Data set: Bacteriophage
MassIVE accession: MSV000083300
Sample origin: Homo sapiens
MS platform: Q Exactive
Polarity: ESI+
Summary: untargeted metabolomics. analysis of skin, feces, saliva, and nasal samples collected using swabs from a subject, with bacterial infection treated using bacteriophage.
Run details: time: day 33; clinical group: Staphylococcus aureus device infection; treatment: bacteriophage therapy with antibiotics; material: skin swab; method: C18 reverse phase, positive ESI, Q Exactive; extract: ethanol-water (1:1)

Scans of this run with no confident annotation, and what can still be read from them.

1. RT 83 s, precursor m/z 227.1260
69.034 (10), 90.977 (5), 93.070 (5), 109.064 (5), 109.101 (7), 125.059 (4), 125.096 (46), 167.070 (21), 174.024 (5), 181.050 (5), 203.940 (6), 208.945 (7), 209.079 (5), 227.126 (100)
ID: Low-mass fragments fit 125.096 C8H13O+.

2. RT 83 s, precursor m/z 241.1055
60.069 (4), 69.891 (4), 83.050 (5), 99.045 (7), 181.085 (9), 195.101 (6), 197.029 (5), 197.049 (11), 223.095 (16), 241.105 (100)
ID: C10H18NaO5+; most likely C10H18O5 as [M+Na]+. No structure assigned. A better scan would help confirm this. Confidence 0.75.

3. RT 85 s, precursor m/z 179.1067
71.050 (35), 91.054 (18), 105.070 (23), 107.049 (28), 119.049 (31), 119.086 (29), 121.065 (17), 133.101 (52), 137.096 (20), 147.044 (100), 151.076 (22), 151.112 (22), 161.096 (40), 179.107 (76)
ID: C11H15O2+; most likely C11H14O2 as [M+H]+. No structure assigned. Confidence 0.72.
Possible structures (probability): Loliolide, CC1(C)CC(O)CC2(C)OC(=O)C=C12 as [M+H-H2O]+ (19%) | 4a,7-dimethyl-6,8a-dihydro-5H-chromen-2-one, CC1=CC2OC(=O)C=CC2(C)CC1 as [M+H]+ (4%) | none of these (77%)

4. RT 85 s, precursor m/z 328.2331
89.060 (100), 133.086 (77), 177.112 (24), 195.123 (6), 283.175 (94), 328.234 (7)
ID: Tentatively CCOCCOCCOCCOCCOCCOCCO (C14H30O7, [M+NH4]+). Likely class: Organooxygen compounds. Confidence 0.63.
Possible structures for C14H30O7 [M+NH4]+ (probability): CCOCCOCCOCCOCCOCCOCCO (63%) | none of these (37%)

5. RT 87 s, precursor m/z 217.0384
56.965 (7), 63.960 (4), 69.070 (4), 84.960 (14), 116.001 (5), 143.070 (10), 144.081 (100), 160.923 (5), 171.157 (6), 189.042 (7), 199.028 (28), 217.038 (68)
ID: Mass differences fit H2O to 199.028. Low-mass fragments fit 143.070 C7H11O3+.

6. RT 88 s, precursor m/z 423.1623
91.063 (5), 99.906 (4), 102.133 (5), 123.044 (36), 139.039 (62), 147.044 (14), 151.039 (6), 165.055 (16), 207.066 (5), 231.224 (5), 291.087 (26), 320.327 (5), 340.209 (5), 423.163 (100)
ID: Low-mass fragments fit 139.039 C7H7O3+, 123.044 C7H7O2+.

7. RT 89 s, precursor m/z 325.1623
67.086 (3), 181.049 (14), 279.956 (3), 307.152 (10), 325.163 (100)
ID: Best ion formula, uncertain: C15H26NaO6+. A better scan would help confirm this.

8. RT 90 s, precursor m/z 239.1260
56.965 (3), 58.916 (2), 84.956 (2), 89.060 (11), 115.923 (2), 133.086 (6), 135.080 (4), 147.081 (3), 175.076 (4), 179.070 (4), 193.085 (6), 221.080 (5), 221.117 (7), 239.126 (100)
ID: Ion formula C11H20NaO4+; adduct and structure open. A better scan would help confirm this.

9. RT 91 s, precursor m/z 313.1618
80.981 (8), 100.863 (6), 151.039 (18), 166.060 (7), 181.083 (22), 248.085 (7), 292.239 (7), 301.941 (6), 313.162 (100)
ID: Best ion formula, uncertain: C14H26NaO6+. A better scan would help confirm this. Confidence 0.87.

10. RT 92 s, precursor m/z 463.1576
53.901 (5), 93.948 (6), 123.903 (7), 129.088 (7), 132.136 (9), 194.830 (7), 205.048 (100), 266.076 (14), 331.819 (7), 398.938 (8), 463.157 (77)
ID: Best ion formula, uncertain: C21H28NaO10+. Confidence 0.76.

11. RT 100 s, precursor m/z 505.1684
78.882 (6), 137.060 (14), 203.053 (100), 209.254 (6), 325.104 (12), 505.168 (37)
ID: [M+Na]+ of C23H30O11; a weak lead is Hovetrichoside A, COc1cc(C(CO)C(OC2OC(CO)C(O)C(O)C2O)c2ccc(O)c(OC)c2)ccc1O or something close to it. Likely class: Stilbenes. Confidence 0.60.
Possible structures for C23H30O11 [M+Na]+ (probability): Hovetrichoside A, COc1cc(C(CO)C(OC2OC(CO)C(O)C(O)C2O)c2ccc(O)c(OC)c2)ccc1O (60%) | none of these (40%)

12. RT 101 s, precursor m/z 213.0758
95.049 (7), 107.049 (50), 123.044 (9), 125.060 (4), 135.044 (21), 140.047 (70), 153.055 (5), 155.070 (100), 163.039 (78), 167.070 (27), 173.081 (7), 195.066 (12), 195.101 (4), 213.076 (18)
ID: Likely Danielone, COc1cc(C(=O)CO)cc(OC)c1O (C10H12O5, [M+H]+). Likely class: Organooxygen compounds. Confidence 0.75.
Possible structures for C10H12O5 [M+H]+ (probability): Danielone, COc1cc(C(=O)CO)cc(OC)c1O (75%) | none of these (25%)

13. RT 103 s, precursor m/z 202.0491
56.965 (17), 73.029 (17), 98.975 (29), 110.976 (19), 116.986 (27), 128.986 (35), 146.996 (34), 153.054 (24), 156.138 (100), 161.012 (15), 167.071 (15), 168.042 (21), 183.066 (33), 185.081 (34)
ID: Low-mass fragments fit 153.054 C8H9O3+, 73.029 C3H5O2+.

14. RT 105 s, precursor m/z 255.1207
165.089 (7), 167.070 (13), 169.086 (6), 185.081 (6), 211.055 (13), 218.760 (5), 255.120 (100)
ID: Best ion formula, uncertain: C11H20NaO5+. A better scan would help confirm this. Confidence 0.82.

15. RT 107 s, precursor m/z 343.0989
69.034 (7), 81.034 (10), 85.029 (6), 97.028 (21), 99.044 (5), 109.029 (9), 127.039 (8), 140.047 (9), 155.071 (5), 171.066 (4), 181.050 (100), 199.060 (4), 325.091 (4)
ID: Low-mass fragments fit 155.071 C8H11O3+, 127.039 C6H7O3+, 109.029 C6H5O2+, 99.044 C5H7O2+, 97.028 C5H5O2+, 85.029 C4H5O2+, 81.034 C5H5O+, 69.034 C4H5O+.

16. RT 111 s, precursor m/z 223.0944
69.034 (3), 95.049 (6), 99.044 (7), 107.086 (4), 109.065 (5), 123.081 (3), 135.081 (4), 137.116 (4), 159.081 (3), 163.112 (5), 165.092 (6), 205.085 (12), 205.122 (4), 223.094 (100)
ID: C10H16NaO4+; most likely C10H16O4 as [M+Na]+. No structure assigned. Confidence 0.73.

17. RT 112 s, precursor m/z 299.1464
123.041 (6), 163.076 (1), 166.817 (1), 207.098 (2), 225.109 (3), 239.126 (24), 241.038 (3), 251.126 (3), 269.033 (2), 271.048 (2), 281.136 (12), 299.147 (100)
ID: C13H24NaO6+; most likely C13H24O6 as [M+Na]+. No structure assigned. A better scan would help confirm this. Confidence 0.92.

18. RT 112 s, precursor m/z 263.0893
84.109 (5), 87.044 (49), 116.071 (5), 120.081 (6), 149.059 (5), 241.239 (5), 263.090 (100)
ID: Low-mass fragments fit 120.081 C8H10N+, 87.044 C4H7O2+.

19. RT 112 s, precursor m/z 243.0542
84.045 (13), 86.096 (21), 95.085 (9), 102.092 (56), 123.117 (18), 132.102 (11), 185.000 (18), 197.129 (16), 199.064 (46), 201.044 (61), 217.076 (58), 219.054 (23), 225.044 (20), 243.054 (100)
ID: Mass differences fit H2O to 225.044, C2H2O to 201.044, CO2 to 199.064. Low-mass fragments fit 95.085 C7H11+, 84.045 C4H6NO+. Possible markers: 84.045 (glutamate or glutamine fragment).

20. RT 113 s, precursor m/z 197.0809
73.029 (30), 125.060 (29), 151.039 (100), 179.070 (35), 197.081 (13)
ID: Tentatively beta-Hydroxypropiovanillone, COc1cc(C(=O)CCO)ccc1O (C10H12O4, [M+H]+). Likely class: Organooxygen compounds. Confidence 0.58.
Possible structures for C10H12O4 [M+H]+ (probability): beta-Hydroxypropiovanillone, COc1cc(C(=O)CCO)ccc1O (58%) | 3-hydroxy-1-(3-hydroxy-4-methoxyphenyl)propan-1-one, COc1ccc(C(=O)CCO)cc1O (3%) | none of these (39%)

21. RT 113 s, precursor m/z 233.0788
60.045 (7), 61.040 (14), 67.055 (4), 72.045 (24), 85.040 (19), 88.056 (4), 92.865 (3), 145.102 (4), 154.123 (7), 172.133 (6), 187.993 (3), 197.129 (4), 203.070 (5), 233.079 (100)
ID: Best ion formula, uncertain: C11H14NaO4+. May be an in-source fragment.

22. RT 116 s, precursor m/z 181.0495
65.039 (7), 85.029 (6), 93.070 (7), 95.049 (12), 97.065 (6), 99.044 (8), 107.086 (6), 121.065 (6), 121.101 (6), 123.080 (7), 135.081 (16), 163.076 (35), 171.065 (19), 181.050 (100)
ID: Ion formula C9H9O4+; adduct and structure open.

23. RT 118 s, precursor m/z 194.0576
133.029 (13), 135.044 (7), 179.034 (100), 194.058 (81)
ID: Reads as calcium adduct ion (CaC4H14N2O4+). Confidence 0.63.

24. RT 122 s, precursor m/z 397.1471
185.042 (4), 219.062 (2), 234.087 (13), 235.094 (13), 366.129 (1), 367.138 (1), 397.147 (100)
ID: [M+Na]+ of C17H26O9; a weak lead is Dihydrosyringin, COc1cc(CCCO)cc(OC)c1OC1OC(CO)C(O)C(O)C1O or something close to it. Likely class: Organooxygen compounds. Confidence 0.54.
Possible structures for C17H26O9 [M+Na]+ (probability): Dihydrosyringin, COc1cc(CCCO)cc(OC)c1OC1OC(CO)C(O)C(O)C1O (54%) | none of these (46%)

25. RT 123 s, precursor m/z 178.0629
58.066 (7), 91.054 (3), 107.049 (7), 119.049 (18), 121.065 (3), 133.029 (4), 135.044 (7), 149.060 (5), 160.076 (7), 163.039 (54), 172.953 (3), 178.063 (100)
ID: Reads as calcium adduct ion (CaC4H14N2O3+). Confidence 0.57.

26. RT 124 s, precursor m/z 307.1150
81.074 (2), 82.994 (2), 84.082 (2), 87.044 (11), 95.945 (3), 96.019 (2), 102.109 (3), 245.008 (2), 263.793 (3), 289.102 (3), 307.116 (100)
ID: Low-mass fragments fit 87.044 C4H7O2+.

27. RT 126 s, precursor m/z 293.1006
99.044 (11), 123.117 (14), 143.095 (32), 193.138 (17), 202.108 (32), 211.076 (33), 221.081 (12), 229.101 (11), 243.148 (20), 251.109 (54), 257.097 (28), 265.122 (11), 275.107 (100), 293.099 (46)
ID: Low-mass fragments fit 123.117 C9H15+, 99.044 C5H7O2+.

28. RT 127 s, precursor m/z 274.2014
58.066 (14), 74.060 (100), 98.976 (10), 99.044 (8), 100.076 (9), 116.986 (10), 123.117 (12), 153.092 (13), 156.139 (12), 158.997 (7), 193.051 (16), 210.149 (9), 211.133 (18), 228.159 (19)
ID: Tentative formulas, best first: C14H28NO4+ (58% of fragment height). Mass differences fit C2H6O to 228.159. Low-mass fragments fit 156.139 C9H18NO+, 123.117 C9H15+, 100.076 C5H10NO+, 99.044 C5H7O2+, 74.060 C3H8NO+, 58.066 C3H8N+.

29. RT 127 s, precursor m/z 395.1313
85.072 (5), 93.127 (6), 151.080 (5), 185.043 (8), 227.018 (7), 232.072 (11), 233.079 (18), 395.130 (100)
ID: [M+Na]+ of C17H24O9; probably Syringin, COc1cc(C=CCO)cc(OC)c1OC1OC(CO)C(O)C(O)C1O or a near isomer. Confidence 0.74.
Possible structures for C17H24O9 [M+Na]+ (probability): Syringin, COc1cc(C=CCO)cc(OC)c1OC1OC(CO)C(O)C(O)C1O (15%) | none of these (85%)
